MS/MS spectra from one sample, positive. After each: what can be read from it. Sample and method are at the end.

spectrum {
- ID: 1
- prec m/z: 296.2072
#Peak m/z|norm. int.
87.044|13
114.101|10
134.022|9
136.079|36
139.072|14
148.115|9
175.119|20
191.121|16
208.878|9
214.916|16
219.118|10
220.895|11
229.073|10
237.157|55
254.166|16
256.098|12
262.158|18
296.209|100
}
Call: Fragments with one fitting formula: 87.044 C4H7O2+. Observed at 2.1 min.

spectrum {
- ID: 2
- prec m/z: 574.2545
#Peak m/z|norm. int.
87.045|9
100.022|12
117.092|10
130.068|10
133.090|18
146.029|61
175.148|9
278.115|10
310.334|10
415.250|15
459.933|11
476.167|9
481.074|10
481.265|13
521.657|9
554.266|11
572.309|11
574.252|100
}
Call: Fragments with one fitting formula: 87.045 C4H7O2+. Observed at 2.7 min.

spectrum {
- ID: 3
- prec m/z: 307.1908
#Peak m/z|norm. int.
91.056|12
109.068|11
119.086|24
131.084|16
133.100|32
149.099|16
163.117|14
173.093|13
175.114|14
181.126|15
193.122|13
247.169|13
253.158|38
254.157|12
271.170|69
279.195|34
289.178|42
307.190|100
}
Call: Precursor loses 2 H2O to 271.170. Fragments with one fitting formula: 119.086 C9H11+. Observed at 4.0 min.

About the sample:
Source: Homo sapiens
Acquired on: maXis impact HD
Study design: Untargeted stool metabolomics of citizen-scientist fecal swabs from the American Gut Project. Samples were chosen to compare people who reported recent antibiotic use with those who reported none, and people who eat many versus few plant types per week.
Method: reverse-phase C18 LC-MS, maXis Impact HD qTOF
Extract: 90% ethanol-water
Material: stool (fecal swab)
Study: American Gut Phase 1 - Metabolomics
